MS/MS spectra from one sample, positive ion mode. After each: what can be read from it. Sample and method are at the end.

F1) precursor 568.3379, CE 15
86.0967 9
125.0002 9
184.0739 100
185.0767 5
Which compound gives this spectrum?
Likely the lipid LPC 22:6 (C30H50NO7P, [M+H]+). (p = 0.83). RT 8.5 min.
Assigned peaks: 86.0967 C5H12N+; 125.0002 C2H6O4P+; 184.0739 C5H15NO4P+

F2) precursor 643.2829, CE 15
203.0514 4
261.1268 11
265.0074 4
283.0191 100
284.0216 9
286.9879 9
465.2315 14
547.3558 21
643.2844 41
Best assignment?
Tentatively the lipid LPI 20:4 (C29H49O12P, [M+Na]+). (p = 0.65). RT 8.3 min.
Assigned peaks: 283.0191 C6H13NaO9P+; 643.2844 C29H49NaO12P+ (precursor)

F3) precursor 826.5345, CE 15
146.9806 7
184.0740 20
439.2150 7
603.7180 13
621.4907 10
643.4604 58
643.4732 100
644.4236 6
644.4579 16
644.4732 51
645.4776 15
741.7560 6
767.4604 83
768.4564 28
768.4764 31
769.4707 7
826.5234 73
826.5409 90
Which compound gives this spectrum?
C46H78NNaO8P+; most likely C46H78NO8P as [M+Na]+. No structure assigned. RT 11.8 min.

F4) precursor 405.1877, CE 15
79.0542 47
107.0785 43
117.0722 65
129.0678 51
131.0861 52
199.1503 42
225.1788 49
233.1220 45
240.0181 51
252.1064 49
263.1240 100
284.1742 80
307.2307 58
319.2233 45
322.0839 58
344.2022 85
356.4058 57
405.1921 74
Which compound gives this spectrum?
Ion formula probably C20H30NaO7+. Much of the strong signal is not assigned to this ion. RT 7.7 min.

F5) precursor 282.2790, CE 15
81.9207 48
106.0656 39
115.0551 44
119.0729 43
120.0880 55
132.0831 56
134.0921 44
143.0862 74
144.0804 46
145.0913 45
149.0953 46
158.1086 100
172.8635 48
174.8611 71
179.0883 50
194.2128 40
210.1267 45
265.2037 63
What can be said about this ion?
No confident formula. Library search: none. RT 7.9 min.

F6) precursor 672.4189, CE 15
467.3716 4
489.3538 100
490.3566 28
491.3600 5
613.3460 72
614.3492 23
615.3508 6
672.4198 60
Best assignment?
Composition C33H64NNaO9P+; not identified further. This ion alone may not settle the call. RT 9.7 min.

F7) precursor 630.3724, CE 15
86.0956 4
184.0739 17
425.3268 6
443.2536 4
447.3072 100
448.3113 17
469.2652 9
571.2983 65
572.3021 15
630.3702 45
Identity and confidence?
Composition C30H58NNaO9P+; not identified further. This ion alone may not settle the call. RT 9.8 min.

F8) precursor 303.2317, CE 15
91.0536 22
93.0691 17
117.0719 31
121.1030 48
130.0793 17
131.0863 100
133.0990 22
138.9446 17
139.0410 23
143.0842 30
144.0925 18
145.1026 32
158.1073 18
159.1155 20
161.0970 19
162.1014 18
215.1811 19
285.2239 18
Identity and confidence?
Ion formula probably C20H31O2+. This scan alone may not settle the call. Much of the strong signal is not assigned to this ion. RT 9.6 min.

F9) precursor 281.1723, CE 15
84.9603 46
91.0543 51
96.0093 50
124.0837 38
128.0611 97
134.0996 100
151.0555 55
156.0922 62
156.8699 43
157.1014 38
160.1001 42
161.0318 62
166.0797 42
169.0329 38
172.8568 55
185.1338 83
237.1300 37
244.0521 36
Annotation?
No confident formula. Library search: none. RT 6.6 min.

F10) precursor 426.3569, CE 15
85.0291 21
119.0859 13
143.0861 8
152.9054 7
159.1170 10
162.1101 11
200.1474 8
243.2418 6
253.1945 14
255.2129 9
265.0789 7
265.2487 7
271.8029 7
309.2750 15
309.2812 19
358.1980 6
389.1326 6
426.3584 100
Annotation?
Ion formula probably C25H48NO4+. RT 8.4 min.

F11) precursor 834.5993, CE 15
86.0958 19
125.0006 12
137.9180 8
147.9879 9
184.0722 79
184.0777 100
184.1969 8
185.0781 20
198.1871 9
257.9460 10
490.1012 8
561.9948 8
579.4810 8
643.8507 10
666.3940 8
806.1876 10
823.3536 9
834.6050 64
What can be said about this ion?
Composition C48H85NO8P+; not identified further. This scan alone may not settle the call. RT 11.4 min.

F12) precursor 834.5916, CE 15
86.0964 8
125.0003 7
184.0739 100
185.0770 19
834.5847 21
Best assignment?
Likely the lipid PC 40:7 (C48H82NO8P, [M+H]+). The selected precursor is its M+2 isotope peak. (p = 0.76). RT 12.9 min.

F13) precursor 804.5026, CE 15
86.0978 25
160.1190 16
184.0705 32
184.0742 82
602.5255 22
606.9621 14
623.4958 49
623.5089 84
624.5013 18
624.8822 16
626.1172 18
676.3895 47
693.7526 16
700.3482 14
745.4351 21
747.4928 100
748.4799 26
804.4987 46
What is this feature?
No confident formula. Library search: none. The spectrum may be mixed. RT 11.2 min.

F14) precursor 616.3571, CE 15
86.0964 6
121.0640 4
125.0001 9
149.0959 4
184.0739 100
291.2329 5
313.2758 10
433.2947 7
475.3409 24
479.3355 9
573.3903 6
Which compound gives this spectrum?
Ion formula probably C29H56NNaO9P+. (p = 0.66). RT 9.3 min.
Assigned peaks: 86.0964 C5H12N+; 149.0959 C10H13O+; 291.2329 C19H31O2+; 313.2758 C19H37O3+; 475.3409 C27H48NaO5+; 479.3355 C26H48NaO6+

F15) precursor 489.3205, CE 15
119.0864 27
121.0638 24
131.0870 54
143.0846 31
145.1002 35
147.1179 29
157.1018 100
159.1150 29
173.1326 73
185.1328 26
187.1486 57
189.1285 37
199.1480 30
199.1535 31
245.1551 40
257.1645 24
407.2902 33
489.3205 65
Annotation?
Composition C29H45O6+; not identified further. RT 7.2 min.

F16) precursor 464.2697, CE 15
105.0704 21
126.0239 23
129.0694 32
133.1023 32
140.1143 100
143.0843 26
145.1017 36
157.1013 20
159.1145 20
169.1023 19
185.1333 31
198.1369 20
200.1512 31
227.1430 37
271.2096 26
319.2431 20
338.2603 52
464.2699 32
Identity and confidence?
No confident formula. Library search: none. RT 7.6 min.

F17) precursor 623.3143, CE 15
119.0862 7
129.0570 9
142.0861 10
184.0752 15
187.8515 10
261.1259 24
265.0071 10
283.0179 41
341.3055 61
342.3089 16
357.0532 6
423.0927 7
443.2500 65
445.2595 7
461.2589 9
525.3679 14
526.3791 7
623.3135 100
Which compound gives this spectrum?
Candidate ion formulas, none certain: C27H53N4O6P2S+, score 0.31. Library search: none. RT 8.1 min.

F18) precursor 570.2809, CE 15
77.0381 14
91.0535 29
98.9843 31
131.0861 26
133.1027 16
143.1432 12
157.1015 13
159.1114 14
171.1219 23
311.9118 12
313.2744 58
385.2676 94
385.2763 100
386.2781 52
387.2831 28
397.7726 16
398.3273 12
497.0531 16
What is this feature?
Tentatively the lipid LPS 22:6 (C28H44NO9P, [M+H]+). (p = 0.56) The spectrum may be mixed. RT 7.8 min.
Assigned peaks: 77.0381 C6H5+; 98.9843 H4O4P+; 131.0861 C10H11+; 143.1432 C9H19O+; 157.1015 C12H13+; 313.2744 C19H37O3+; 385.2763 C25H37O3+

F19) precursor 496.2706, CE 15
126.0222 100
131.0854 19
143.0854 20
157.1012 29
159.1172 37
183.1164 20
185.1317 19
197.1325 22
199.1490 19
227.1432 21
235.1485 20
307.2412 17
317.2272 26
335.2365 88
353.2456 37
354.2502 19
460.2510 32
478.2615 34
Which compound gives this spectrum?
[M+H-H2O]+ of C26H43NO7S; probably CC(CCC(=O)NCCS(=O)(=O)O)C1CCC2C3C(O)CC4CC(=O)CCC4(C)C3CC(O)C12C or a near isomer. Class: Steroids and steroid derivatives. (p = 0.80). RT 6.7 min.
Ranked candidates: 0.19 CC(CCC(=O)NCCS(=O)(=O)O)C1CCC2C3C(O)CC4CC(=O)CCC4(C)C3CC(O)C12C as [M+H-H2O]+; 0.11 CC(CCC(=O)NCCS(=O)(=O)O)C1CCC2C3CCC4CC(=O)CCC4(C)C3=CC(O)C12C as [M+H]+ (in silico); 0.70 not listed
Assigned peaks: 126.0222 C2H8NO3S+; 131.0854 C10H11+; 143.0854 C11H11+; 157.1012 C12H13+; 159.1172 C12H15+; 197.1325 C15H17+; 199.1490 C15H19+; 227.1432 C16H19O+; 235.1485 C18H19+; 317.2272 C24H29+

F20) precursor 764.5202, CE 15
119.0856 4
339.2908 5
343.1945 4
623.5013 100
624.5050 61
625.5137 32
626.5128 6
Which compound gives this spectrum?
Composition C43H75NO8P+; not identified further. RT 13.6 min.

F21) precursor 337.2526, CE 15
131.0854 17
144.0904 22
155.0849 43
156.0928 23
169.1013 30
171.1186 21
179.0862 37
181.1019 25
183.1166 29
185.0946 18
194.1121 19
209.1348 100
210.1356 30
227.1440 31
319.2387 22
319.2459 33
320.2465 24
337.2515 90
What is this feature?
Reads as calcium adduct ion (CaC18H37N2O+). (p = 0.60). RT 7.5 min.

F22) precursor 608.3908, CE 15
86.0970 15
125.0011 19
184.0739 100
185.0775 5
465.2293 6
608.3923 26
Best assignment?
Ion formula probably C30H59NO9P+. This scan alone may not settle the call. (p = 0.75). RT 9.8 min.
Assigned peaks: 86.0970 C5H12N+; 125.0011 C2H6O4P+; 184.0739 C5H15NO4P+; 608.3923 C30H59NO9P+ (precursor)

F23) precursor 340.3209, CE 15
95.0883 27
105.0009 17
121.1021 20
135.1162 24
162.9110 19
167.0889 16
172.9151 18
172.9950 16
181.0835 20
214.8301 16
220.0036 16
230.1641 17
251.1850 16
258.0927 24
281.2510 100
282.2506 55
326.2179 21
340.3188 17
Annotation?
Ion formula probably C21H42NO2+. This scan alone may not settle the call. Much of the strong signal is not assigned to this ion. RT 8.2 min.

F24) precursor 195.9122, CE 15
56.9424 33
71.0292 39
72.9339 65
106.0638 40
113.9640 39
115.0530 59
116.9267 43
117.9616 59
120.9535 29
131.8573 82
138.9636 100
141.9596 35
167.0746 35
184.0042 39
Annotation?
Likely inorganic or metal-containing ion. This scan alone may not settle the call. (p = 0.78). RT 5.6 min.

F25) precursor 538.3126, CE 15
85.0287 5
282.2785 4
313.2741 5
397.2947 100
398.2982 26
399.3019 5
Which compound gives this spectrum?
Composition C25H49NO9P+; not identified further. RT 9.2 min.

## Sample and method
Instrument: Waters SYNAPT G2-S
